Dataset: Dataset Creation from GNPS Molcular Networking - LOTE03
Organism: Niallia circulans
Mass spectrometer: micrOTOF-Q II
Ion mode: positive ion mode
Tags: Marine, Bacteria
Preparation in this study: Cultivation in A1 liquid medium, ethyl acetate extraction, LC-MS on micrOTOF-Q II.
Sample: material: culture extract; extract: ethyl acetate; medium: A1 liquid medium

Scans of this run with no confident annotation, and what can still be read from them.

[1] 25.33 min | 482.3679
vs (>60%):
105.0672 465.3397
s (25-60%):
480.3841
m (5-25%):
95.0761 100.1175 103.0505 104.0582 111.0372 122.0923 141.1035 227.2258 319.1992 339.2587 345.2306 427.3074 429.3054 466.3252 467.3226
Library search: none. No formula scored well. Mass differences fit NH3 to 465.3397. Low-mass fragments fit 141.1035 C7H13N2O+.

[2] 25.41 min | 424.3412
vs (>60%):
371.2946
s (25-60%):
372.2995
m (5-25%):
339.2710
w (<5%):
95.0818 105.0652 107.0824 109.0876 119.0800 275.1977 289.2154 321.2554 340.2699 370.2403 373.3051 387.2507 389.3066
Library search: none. Formula candidates: C25H46NO4+, score 0.31.

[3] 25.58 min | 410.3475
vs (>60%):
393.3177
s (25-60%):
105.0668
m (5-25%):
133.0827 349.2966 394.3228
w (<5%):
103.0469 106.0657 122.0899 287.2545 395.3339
The ion is C21H48NO6+. This scan alone may not settle the call.

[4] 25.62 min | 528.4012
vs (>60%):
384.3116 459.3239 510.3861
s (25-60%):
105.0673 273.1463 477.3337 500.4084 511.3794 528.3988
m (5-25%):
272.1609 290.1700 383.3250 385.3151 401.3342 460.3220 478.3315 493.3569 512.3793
Tentative composition C28H54N3O6+. This scan alone may not settle the call.

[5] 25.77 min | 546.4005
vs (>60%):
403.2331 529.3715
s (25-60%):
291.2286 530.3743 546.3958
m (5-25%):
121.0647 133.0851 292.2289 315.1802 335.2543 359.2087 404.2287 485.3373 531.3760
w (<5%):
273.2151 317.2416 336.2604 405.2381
C29H56NO8+; most likely C29H52O8 as [M+NH4]+. No structure assigned.
Possible structures for C29H52O8 [M+NH4]+ (probability): 8% CCCCCCC(C)(C)c1ccc(OCCOCCOCCOCCOCCOCCOCCO)cc1 | 5% CCCCCCCCCc1ccc(OCCOCCOCCOCCOCCOCCOCCO)cc1 | 87% not listed
Annotated peaks: m/z 546.3958 C29H56NO8+ precursor | m/z 529.3715 C29H53O8+ (NH3 lost) | m/z 404.2287 C19H34NO8+ (C10H22 lost) | m/z 403.2331 C20H35O8+ (C9H21N lost) | m/z 359.2087 C18H31O7+ (C11H25NO lost) | m/z 315.1802 C16H27O6+ | m/z 292.2289 C18H30NO2+ | m/z 121.0647 C8H9O+

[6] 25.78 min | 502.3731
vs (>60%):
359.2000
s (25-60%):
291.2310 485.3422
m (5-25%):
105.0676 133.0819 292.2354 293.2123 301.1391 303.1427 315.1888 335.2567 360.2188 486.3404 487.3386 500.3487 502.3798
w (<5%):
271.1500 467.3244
Tentative composition C27H52NO7+. This scan alone may not settle the call. Some main peaks are unassigned, so the spectrum may be mixed.

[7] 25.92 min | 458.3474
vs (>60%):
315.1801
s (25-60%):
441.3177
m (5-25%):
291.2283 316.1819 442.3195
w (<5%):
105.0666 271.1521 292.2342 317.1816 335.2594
C25H48NO6+; most likely C25H44O6 as [M+NH4]+. No structure assigned. This scan alone may not settle the call.
Possible structures for C25H44O6 [M+NH4]+ (probability): 26% CCCCCCC(C)(C)c1ccc(OCCOCCOCCOCCOCCO)cc1 | 3% CCCCCCCCCc1ccc(OCCOCCOCCOCCOCCO)cc1 | 71% not listed
Annotated peaks: m/z 315.1801 C16H27O6+ (C9H21N lost)

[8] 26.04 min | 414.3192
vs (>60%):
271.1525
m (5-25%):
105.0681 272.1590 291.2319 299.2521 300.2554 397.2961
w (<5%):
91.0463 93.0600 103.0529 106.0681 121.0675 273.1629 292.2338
C23H44NO5+; most likely C23H40O5 as [M+NH4]+. No structure assigned. This scan alone may not settle the call.
Possible structures for C23H40O5 [M+NH4]+ (probability): 35% CCCCCCC(C)(C)c1ccc(OCCOCCOCCOCCO)cc1 | 8% nonoxynol 4, CCCCCCCCCc1ccc(OCCOCCOCCOCCO)cc1 | 57% not listed
Annotated peaks: m/z 397.2961 C23H41O5+ (NH3 lost) | m/z 271.1525 C14H23O5+ (C9H21N lost)

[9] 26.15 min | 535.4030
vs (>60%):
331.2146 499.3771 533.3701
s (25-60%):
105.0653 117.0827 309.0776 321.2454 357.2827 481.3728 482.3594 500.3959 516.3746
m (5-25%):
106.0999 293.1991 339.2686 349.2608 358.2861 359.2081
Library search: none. No formula scored well. Mass differences fit 3 H2O to 481.3728. Low-mass fragments fit 105.0653 C3H9N2O2+.

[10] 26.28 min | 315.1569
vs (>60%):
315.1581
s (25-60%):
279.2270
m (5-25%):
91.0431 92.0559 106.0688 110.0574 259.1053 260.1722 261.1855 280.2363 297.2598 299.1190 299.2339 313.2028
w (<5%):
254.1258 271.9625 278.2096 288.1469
The ion is C17H24NaO4+. This ion alone may not settle the call.

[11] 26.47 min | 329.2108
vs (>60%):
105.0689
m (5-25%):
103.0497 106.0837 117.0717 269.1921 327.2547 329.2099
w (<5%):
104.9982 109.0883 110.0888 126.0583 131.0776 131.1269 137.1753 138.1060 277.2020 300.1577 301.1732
Tentative composition C21H29O3+.
Annotated peaks: m/z 329.2099 C21H29O3+ precursor | m/z 269.1921 C19H25O+ (C2H4O2 lost) | m/z 105.0689 C8H9+

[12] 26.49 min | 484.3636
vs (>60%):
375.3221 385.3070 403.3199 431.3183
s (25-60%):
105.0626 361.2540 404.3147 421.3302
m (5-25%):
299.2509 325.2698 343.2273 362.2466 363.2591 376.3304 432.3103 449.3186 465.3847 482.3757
Tentative composition C27H50NO6+.

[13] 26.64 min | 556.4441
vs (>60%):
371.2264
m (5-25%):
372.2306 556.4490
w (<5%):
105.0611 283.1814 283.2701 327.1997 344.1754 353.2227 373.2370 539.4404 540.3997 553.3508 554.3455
C28H62NO9+; most likely C28H58O9 as [M+NH4]+. No structure assigned. Class: Organooxygen compounds.
Possible structures for C28H58O9 [M+NH4]+ (probability): 49% Octaethylene glycol monododecyl ether, CCCCCCCCCCCCOCCOCCOCCOCCOCCOCCOCCOCCO | 11% CC(C)CC(C)CC(CC(C)C)OCCOCCOCCOCCOCCOCCOCCOCCO | 40% not listed
Annotated peaks: m/z 556.4490 C28H62NO9+ precursor | m/z 371.2264 C16H35O9+ (C12H27N lost)

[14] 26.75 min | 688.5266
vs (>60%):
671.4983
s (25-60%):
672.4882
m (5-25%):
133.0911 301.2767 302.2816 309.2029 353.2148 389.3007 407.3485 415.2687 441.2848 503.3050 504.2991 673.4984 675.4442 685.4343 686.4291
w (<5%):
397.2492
Tentative composition C34H74NO12+. This scan alone may not settle the call.
Annotated peaks: m/z 672.4882 C33H70NO12+ (CH4 lost) | m/z 671.4983 C34H71O12+ (NH3 lost) | m/z 504.2991 C21H46NO12+ (C13H28 lost) | m/z 503.3050 C22H47O12+ (C12H27N lost) | m/z 301.2767 C21H35N+•

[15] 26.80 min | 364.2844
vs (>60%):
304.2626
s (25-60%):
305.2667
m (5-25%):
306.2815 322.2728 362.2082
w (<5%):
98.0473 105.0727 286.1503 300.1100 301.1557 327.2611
C22H38NO3+; most likely C22H37NO3 as [M+H]+. No structure assigned.
Annotated peaks: m/z 322.2728 C20H36NO2+ (C2H2O lost) | m/z 306.2815 C20H36NO+ (C2H2O2 lost) | m/z 304.2626 C20H34NO+ (C2H4O2 lost)

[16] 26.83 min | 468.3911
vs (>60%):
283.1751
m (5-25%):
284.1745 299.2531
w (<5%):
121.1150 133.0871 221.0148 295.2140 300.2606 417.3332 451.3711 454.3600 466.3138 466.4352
Tentative composition C24H54NO7+.
Possible structures for C24H50O7 [M+NH4]+ (probability): 20% Hexaethylene glycol monododecyl ether, CCCCCCCCCCCCOCCOCCOCCOCCOCCOCCO | 3% CC(C)CC(C)CC(OCCOCCOCCOCCOCCOCCO)C(C)(C)C | 3% CC(C)CC(C)CC(CC(C)C)OCCOCCOCCOCCOCCOCCO | 74% not listed
Annotated peaks: m/z 283.1751 C12H27O7+ (C12H27N lost)

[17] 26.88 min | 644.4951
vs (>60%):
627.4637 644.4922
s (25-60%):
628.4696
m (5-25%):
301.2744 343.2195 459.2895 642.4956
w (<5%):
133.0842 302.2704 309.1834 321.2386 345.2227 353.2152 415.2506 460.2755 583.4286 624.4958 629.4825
Tentative composition C32H70NO11+. This scan alone may not settle the call.

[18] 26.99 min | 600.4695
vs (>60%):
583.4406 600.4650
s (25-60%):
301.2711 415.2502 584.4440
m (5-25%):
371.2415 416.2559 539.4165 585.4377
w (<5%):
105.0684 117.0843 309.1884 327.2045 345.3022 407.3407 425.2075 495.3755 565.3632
[M+NH4]+ of C30H62O10; a weak lead is Polidocanol, CCCCCCCCCCCCOCCOCCOCCOCCOCCOCCOCCOCCOCCO or something close to it. This scan alone may not settle the call.
Possible structures for C30H62O10 [M+NH4]+ (probability): 52% Polidocanol, CCCCCCCCCCCCOCCOCCOCCOCCOCCOCCOCCOCCOCCO | 48% not listed
Annotated peaks: m/z 600.4650 C30H66NO10+ precursor | m/z 583.4406 C30H63O10+ (NH3 lost) | m/z 539.4165 C28H59O9+ (C2H7NO lost)

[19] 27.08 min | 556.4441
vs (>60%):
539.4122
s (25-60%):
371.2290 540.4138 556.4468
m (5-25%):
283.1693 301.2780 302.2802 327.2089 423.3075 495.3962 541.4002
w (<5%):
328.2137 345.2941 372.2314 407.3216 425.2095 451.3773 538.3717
[M+NH4]+ of C28H58O9; a weak lead is Octaethylene glycol monododecyl ether, CCCCCCCCCCCCOCCOCCOCCOCCOCCOCCOCCOCCO or something close to it. Class: Organooxygen compounds.
Possible structures for C28H58O9 [M+NH4]+ (probability): 65% Octaethylene glycol monododecyl ether, CCCCCCCCCCCCOCCOCCOCCOCCOCCOCCOCCOCCO | 35% not listed
Annotated peaks: m/z 556.4468 C28H62NO9+ precursor | m/z 539.4122 C28H59O9+ (NH3 lost) | m/z 371.2290 C16H35O9+ (C12H27N lost) | m/z 301.2780 C21H35N+•

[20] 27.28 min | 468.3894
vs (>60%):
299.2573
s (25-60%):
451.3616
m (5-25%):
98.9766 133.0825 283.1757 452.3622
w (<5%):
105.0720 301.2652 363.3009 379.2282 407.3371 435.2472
The ion is C24H54NO7+. This scan alone may not settle the call. Some main peaks are unassigned, so the spectrum may be mixed.

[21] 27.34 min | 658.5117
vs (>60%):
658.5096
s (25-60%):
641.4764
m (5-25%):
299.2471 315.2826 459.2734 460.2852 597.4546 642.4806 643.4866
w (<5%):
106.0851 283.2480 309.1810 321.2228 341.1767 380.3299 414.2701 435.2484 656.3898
Tentative composition C33H72NO11+. This scan alone may not settle the call.

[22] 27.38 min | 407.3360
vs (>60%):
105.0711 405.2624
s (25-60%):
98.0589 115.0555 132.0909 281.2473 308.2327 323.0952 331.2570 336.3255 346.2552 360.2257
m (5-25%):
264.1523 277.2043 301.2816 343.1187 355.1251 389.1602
Tentative composition C22H47O6+. This ion alone may not settle the call. Some main peaks are unassigned, so the spectrum may be mixed.

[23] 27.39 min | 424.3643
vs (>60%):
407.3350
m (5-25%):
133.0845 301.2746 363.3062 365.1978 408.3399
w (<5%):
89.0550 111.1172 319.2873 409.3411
[M+NH4]+ of C22H46O6; a weak lead is Laureth-5, CCCCCCCCCCCCOCCOCCOCCOCCOCCO or something close to it. Class: Organooxygen compounds.
Possible structures for C22H46O6 [M+NH4]+ (probability): 66% Laureth-5, CCCCCCCCCCCCOCCOCCOCCOCCOCCO | 4% CC(C)CCCCCCCCCOCCOCCOCCOCCOCCO | 3% CCCCCC(C)CCCCCOCCOCCOCCOCCOCCO | 3% CCCCCCC(C)CCCCOCCOCCOCCOCCOCCO | 24% not listed
Annotated peaks: m/z 407.3350 C22H47O6+ (NH3 lost)

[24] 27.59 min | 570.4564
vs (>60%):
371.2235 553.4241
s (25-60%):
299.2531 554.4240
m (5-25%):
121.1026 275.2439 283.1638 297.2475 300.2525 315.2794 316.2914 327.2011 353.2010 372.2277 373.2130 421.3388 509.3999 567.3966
Tentative composition C29H64NO9+. This scan alone may not settle the call.

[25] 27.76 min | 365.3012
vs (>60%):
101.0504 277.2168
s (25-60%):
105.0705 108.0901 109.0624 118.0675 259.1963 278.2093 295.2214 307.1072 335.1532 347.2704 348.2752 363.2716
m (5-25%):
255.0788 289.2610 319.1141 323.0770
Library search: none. No formula scored well. Mass differences fit NH3 to 348.2752. Low-mass fragments fit 105.0705 C8H9+.
